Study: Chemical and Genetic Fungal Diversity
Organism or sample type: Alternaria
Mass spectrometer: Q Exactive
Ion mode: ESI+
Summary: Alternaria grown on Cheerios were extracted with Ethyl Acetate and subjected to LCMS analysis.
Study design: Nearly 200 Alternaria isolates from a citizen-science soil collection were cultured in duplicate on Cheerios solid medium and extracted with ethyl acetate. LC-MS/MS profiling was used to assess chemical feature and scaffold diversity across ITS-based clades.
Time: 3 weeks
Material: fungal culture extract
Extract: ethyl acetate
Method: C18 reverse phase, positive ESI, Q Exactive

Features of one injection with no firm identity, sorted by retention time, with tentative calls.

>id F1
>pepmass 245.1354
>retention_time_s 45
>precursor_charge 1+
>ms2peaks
60.0445 <7> [C2H6NO+]
81.0333 <5>
81.0699 <4>
109.0283 <16>
139.0725 <7>
151.0724 <55>
153.0879 <4>
163.0724 <19> [C6H7N6+ loss of C2H10O3]
165.0880 <100> [C6H9N6+ loss of C2H8O3]
176.9716 <4>
181.0829 <19> [C6H9N6O+ loss of C2H8O2]
183.0986 <9> [C6H11N6O+ loss of C2H6O2]
195.0986 <80> [C7H11N6O+ loss of CH6O2]
196.1028 <4>
210.9914 <4>
213.1089 <8> [C7H13N6O2+ loss of CH4O]
227.1246 <22> [C8H15N6O2+ loss of H2O]
229.0012 <4>
Assignment: Ion formula probably C8H17N6O3+. Confidence 0.70.
Ranked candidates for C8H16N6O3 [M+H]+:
COCNc1nc(NCO)nc(NCOC)n1 (30%)
COCN(COC)c1nc(N)nc(NCO)n1 (18%)
something else (52%)

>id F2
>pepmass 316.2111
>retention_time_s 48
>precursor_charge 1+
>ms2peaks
57.0701 <2>
81.0697 <2>
84.0807 <3>
85.0646 <5> [C5H9O+]
99.0438 <2>
102.0911 <4> [C5H12NO+]
115.0386 <3> [C5H7O3+]
123.1166 <4> [C9H15+]
144.0652 <2>
159.0648 <16> [C7H11O4+]
176.0914 <21> [C7H14NO4+]
216.1226 <76> [C10H18NO4+]
217.1260 <5>
260.1485 <2>
316.2109 <100> [C16H30NO5+ (precursor)]
Assignment: [M+H]+ of C16H29NO5; best candidate, uncertain: COC(=O)CCC(=O)OCCN1C(C)(C)CC(O)CC1(C)C. Confidence 0.66.
Ranked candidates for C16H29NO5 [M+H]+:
COC(=O)CCC(=O)OCCN1C(C)(C)CC(O)CC1(C)C (66%)
C=C(CC(=O)OC)OOCCN1C(C)(C)CC(O)CC1(C)C (6%)
COC(=O)CCC(=O)OCCN1C(C)(C)CCC(O)C1(C)C (3%)
something else (25%)

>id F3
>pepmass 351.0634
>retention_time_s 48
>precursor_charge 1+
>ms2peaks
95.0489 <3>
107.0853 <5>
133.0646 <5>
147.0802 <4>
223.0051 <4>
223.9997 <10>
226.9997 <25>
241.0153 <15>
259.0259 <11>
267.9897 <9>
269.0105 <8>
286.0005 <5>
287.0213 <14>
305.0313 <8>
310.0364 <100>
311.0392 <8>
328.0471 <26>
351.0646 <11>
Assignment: Likely iron adduct ion: FeC14H19N2O5+. Confidence 0.74.

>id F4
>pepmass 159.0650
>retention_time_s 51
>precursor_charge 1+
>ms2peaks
55.9346 <20>
56.9650 <30>
67.0542 <21> [C5H7+ loss of C2H4O4]
71.0491 <20> [C4H7O+ loss of C3H4O3]
83.0490 <26> [C5H7O+ loss of C2H4O3]
95.0853 <22>
99.0439 <100> [C5H7O2+ loss of C2H4O2]
111.0439 <82> [C6H7O2+ loss of CH4O2]
113.0595 <39> [C6H9O2+ loss of CH2O2]
113.9635 <26>
115.0043 <15>
123.0438 <20> [C7H7O2+ loss of 2 H2O]
124.0097 <28>
128.9505 <20>
131.9741 <17>
141.0544 <30> [C7H9O3+ loss of H2O]
146.9610 <21>
159.0651 <36> [C7H11O4+ (precursor)]
Assignment: Likely formula C7H10O4 ([M+H]+, ion C7H11O4+). Confidence 0.89.

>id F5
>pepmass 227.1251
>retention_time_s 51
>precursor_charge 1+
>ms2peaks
71.0491 <6> [C4H7O+]
95.0854 <7> [C7H11+]
109.0282 <6>
121.1011 <6> [C9H13+]
146.1173 <10>
147.0801 <7>
151.0725 <12> [C7H12NaO2+ loss of C3H8O2]
163.0724 <100>
163.1103 <5>
163.9400 <9>
165.0880 <63> [C8H14NaO2+ loss of C2H6O2]
181.0851 <6>
181.9507 <9>
186.9554 <6>
195.0986 <68> [C9H16NaO3+ loss of CH4O]
199.0185 <6>
209.1169 <5>
227.1230 <16> [C10H20NaO4+ (precursor)]
Assignment: Ion formula probably C10H20NaO4+. The call may need more than this one scan. Confidence 0.71.

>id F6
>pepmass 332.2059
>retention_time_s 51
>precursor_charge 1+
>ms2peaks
81.0334 <20> [C5H5O+]
81.0698 <25> [C6H9+]
95.0491 <31> [C6H7O+]
95.0853 <31> [C7H11+]
109.1012 <32> [C8H13+]
121.1011 <22> [C9H13+]
123.0438 <30> [C7H7O2+]
135.1166 <20> [C10H15+]
138.0547 <100>
141.0543 <26> [C7H9O3+]
149.0594 <27> [C9H9O2+]
157.1008 <18> [C12H13+]
177.0158 <56>
268.0467 <24>
286.0582 <23>
295.2050 <22>
308.8981 <18>
313.2166 <31>
Assignment: Ion formula probably C16H30NO6+. This scan alone may not settle the call. Confidence 0.77.

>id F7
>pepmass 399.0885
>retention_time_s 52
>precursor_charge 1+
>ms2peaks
57.0702 <2> [C4H9+]
71.0854 <3> [C5H11+]
95.0855 <2> [C7H11+]
109.1009 <2> [C8H13+]
132.0803 <2>
146.0597 <2>
147.0641 <2> [C6H11O4+]
161.1311 <2>
214.1082 <2>
217.1629 <2>
228.1009 <10>
229.1095 <22>
316.0914 <2>
367.0631 <32> [C14H16NaO10+ loss of CH4O]
369.4232 <2>
381.0785 <29> [C15H18NaO10+ loss of H2O]
382.0802 <2>
399.0874 <100> [C15H20NaO11+ (precursor)]
Assignment: Likely formula C15H20O11 ([M+Na]+, ion C15H20NaO11+). Another ion of the same compound would help confirm this. Confidence 0.83.

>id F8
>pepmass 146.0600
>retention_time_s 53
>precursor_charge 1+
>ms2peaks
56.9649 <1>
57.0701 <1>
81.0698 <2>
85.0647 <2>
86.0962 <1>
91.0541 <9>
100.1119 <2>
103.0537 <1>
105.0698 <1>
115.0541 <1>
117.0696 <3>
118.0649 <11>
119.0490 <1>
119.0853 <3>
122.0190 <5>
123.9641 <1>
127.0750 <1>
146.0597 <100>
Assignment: Ion formula probably C9H8NO+.

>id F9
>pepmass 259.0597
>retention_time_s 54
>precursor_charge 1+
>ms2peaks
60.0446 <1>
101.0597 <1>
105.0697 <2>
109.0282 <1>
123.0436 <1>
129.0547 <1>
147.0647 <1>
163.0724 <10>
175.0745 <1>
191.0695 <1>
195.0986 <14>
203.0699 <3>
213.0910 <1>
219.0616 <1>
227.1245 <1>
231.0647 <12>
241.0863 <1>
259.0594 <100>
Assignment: The ion is C14H11O5+. This scan alone may not settle the call.

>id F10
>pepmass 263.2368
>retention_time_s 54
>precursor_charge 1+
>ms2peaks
67.0542 <23> [C5H7+]
81.0697 <42> [C6H9+]
95.0853 <48> [C7H11+]
109.1010 <34> [C8H13+]
121.1009 <15> [C9H13+]
123.1166 <19> [C9H15+]
133.1009 <16> [C10H13+]
163.0753 <19>
185.0117 <18>
191.0698 <68>
219.0648 <15>
222.0816 <17>
223.0590 <21>
223.0935 <98>
229.0016 <21>
245.0802 <17>
245.2258 <53> [C18H29+ loss of H2O]
263.2363 <100> [C18H31O+ (precursor)]
Assignment: The ion is C18H31O+. Confidence 0.96.

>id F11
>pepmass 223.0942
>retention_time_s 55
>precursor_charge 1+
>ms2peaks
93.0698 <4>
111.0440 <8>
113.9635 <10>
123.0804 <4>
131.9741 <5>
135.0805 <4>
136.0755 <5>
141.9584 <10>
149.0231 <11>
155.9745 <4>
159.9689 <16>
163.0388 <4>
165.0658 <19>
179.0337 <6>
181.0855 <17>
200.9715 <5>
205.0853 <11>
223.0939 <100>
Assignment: Ion formula probably C10H16NaO4+. Another ion of the same compound would help confirm this.

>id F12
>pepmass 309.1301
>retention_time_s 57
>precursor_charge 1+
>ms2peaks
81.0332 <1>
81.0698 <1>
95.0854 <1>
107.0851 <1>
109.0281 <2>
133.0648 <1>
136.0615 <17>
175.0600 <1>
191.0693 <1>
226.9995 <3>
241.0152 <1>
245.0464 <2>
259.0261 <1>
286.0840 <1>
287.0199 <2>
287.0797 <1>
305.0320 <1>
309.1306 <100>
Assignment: Ion formula probably C14H22NaO6+. Another ion of the same compound would help confirm this.

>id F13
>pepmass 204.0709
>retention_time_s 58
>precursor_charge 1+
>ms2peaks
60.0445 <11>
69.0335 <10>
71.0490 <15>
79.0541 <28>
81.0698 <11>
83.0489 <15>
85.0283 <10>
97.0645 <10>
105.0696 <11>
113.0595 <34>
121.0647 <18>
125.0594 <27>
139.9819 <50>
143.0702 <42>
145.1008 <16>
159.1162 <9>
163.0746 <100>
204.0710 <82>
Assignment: By mass alone: 69.0335 C4H5O+, 60.0445 C2H6NO+.

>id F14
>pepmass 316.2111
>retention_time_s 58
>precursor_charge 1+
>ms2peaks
57.0701 <2>
81.0697 <2>
84.0806 <3>
85.0646 <5> [C5H9O+]
99.0437 <2>
102.0911 <4> [C5H12NO+]
115.0387 <4> [C5H7O3+]
116.1067 <2>
123.1166 <4> [C9H15+]
144.0651 <2>
159.0648 <15> [C7H11O4+]
176.0913 <21> [C7H14NO4+]
184.1693 <2>
216.1225 <77> [C10H18NO4+]
217.1259 <4>
260.1488 <2>
316.2108 <100> [C16H30NO5+ (precursor)]
Assignment: [M+H]+ of C16H29NO5; best candidate, uncertain: COC(=O)CCC(=O)OCCN1C(C)(C)CC(O)CC1(C)C. Confidence 0.66.
Ranked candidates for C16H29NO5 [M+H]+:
COC(=O)CCC(=O)OCCN1C(C)(C)CC(O)CC1(C)C (66%)
C=C(CC(=O)OC)OOCCN1C(C)(C)CC(O)CC1(C)C (6%)
COC(=O)CCC(=O)OCCN1C(C)(C)CCC(O)C1(C)C (3%)
something else (25%)

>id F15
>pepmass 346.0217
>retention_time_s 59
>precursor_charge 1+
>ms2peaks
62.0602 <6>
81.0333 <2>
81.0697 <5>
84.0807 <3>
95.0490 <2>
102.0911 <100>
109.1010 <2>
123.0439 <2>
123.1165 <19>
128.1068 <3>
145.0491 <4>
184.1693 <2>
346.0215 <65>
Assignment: By mass alone: 123.1165 C9H15+, 102.0911 C5H12NO+, 81.0697 C6H9+, 62.0602 C2H8NO+.
